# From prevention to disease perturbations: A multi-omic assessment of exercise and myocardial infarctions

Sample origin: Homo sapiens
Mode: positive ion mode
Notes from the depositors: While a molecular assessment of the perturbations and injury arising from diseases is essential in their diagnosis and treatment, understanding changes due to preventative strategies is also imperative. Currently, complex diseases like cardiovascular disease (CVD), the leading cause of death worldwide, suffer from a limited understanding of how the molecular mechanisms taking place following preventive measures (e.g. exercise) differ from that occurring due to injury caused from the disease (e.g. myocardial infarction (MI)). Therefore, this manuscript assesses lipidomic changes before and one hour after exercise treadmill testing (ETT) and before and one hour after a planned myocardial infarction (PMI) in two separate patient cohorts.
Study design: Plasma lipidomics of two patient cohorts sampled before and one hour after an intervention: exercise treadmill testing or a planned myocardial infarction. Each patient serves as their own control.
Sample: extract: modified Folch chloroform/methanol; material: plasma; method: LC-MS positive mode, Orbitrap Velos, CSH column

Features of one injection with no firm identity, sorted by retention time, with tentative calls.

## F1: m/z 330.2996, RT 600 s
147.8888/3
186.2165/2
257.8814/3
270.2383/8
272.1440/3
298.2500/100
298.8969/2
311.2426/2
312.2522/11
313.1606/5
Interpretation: Ion formula probably C19H40NO3+. Estimated probability 0.76.

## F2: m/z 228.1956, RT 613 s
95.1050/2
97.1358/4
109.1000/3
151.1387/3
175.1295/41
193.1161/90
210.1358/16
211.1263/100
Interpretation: Ion formula probably C13H26NO2+. This scan alone may not settle the call. Some main peaks are unassigned, so the spectrum may be mixed.

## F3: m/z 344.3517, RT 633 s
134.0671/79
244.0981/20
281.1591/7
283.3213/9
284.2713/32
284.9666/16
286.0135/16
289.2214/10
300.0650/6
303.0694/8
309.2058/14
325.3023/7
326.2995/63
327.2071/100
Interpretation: Ion formula probably C21H46NO2+. This scan alone may not settle the call.

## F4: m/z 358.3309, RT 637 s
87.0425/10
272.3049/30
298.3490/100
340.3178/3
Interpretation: Ion formula probably C21H44NO3+.

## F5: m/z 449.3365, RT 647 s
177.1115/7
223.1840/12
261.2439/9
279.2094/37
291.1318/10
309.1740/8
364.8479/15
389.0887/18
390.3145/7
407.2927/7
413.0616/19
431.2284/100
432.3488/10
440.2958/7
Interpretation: Ion formula probably C26H45N2O4+. This scan alone may not settle the call. Some main peaks are unassigned, so the spectrum may be mixed.

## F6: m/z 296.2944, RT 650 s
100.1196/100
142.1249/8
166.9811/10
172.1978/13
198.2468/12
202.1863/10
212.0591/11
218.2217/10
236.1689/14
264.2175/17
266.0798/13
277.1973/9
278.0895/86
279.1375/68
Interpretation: Ion formula probably C19H38NO+. This scan alone may not settle the call.

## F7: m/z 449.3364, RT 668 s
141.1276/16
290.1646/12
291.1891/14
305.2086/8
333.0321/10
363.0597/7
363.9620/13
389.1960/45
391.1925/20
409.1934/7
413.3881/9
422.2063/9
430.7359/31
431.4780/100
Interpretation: Ion formula probably C26H45N2O4+. This scan alone may not settle the call. Some main peaks are unassigned, so the spectrum may be mixed.

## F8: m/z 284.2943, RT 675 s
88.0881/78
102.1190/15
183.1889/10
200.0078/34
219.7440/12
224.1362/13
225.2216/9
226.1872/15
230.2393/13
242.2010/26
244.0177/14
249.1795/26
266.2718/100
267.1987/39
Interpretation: Ion formula probably C18H38NO+. Some main peaks are unassigned, so the spectrum may be mixed.

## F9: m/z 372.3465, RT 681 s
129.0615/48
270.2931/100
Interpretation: Ion formula probably C22H46NO3+. This scan alone may not settle the call.

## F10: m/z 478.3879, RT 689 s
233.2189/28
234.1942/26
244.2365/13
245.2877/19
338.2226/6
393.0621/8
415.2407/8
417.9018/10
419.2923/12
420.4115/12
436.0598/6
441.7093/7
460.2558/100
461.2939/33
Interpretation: Ion formula probably C29H52NO4+. This scan alone may not settle the call. Some main peaks are unassigned, so the spectrum may be mixed.

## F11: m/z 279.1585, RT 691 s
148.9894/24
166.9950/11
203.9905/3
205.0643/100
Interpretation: Ion formula probably C16H23O4+. This scan alone may not settle the call. Some main peaks are unassigned, so the spectrum may be mixed.

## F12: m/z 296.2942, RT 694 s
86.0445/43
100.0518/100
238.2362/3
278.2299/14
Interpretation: Ion formula probably C19H38NO+. This scan alone may not settle the call.

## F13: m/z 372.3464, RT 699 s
101.0594/7 = C5H9O2+
106.0860/2 = C4H12NO2+
111.0438/1
129.0563/1
129.0909/20 = C7H13O2+
186.0582/1
190.1440/1 = C9H20NO3+
270.2790/13 = C17H36NO+
298.3102/11 = C19H40NO+ loss of C3H6O2
311.2942/6 = C20H39O2+ loss of C2H7NO
372.3467/100 = precursor
Interpretation: Ion formula probably C22H46NO3+. This scan alone may not settle the call. Estimated probability 0.77.

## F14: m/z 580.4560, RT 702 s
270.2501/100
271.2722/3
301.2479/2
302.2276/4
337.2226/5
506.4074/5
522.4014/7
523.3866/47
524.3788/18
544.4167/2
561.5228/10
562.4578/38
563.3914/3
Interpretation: Ion formula probably C34H62NO6+. This scan alone may not settle the call. Some main peaks are unassigned, so the spectrum may be mixed.

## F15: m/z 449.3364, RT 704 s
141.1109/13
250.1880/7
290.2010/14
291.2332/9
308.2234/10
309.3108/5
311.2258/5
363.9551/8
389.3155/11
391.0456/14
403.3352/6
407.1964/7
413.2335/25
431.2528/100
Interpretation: Ion formula probably C26H45N2O4+. This scan alone may not settle the call. Some main peaks are unassigned, so the spectrum may be mixed.

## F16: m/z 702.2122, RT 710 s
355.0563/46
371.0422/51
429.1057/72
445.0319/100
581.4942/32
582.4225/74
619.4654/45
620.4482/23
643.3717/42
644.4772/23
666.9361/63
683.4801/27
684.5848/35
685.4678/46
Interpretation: Likely siloxane background ion. This scan alone may not settle the call. Estimated probability 0.93.

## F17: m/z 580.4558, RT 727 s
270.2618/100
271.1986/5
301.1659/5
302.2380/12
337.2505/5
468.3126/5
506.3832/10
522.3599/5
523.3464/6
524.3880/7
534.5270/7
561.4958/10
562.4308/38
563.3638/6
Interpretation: Ion formula probably C34H62NO6+. This scan alone may not settle the call. Some main peaks are unassigned, so the spectrum may be mixed.

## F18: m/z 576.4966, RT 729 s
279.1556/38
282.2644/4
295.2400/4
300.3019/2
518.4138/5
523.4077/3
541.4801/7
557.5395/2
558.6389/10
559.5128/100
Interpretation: Ion formula C36H66NO4+; adduct and structure open. This scan alone may not settle the call. Some main peaks are unassigned, so the spectrum may be mixed.

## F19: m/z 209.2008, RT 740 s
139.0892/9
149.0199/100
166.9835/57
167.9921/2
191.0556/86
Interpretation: Likely siloxane background ion. This scan alone may not settle the call. Estimated probability 0.93.

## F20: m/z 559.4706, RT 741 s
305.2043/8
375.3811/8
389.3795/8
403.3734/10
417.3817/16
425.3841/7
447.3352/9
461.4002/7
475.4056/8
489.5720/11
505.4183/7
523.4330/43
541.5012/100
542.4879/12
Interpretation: Ion formula probably C36H63O4+. This ion alone may not settle the call. Some main peaks are unassigned, so the spectrum may be mixed.

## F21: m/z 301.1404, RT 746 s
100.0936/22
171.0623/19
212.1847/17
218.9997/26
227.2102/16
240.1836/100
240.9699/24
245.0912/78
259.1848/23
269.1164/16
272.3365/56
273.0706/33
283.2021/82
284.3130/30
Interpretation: Ion formula probably C16H22NaO4+. This scan alone may not settle the call.

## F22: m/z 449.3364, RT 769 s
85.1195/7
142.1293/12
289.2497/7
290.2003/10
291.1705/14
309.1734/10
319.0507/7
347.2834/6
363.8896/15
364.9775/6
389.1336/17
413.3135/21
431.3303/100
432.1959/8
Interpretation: Ion formula probably C26H45N2O4+.

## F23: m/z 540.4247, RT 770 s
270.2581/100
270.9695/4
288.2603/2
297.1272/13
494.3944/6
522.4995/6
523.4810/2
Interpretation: Ion formula probably C31H58NO6+. This scan alone may not settle the call. Some main peaks are unassigned, so the spectrum may be mixed.

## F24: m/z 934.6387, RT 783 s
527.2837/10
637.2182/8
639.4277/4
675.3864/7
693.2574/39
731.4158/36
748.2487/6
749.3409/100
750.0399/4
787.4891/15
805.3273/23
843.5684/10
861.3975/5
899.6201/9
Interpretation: Ion formula probably C56H88NO10+. This scan alone may not settle the call. Some main peaks are unassigned, so the spectrum may be mixed.

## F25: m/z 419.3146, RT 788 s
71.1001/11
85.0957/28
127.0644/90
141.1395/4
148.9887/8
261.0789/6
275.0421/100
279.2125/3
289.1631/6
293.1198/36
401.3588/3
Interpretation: Ion formula probably C26H43O4+. This scan alone may not settle the call. Some main peaks are unassigned, so the spectrum may be mixed.

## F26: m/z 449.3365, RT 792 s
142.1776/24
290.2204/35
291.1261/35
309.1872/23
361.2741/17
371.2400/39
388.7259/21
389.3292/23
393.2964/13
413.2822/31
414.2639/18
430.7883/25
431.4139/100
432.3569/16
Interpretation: Ion formula probably C26H45N2O4+. This scan alone may not settle the call. Some main peaks are unassigned, so the spectrum may be mixed.

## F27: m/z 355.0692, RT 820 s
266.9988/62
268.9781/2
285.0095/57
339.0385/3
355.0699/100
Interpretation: Likely siloxane background ion. Estimated probability 0.95.

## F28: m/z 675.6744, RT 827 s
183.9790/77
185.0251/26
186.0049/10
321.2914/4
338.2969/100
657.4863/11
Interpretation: Ion formula C44H87N2O2+; adduct and structure open. This ion alone may not settle the call.

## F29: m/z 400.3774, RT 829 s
129.0910/33 = C7H13O2+
130.0942/1
298.3103/34 = C19H40NO+
299.3137/4
400.3783/100 = precursor
Interpretation: Ion formula probably C24H50NO3+. Estimated probability 0.69.
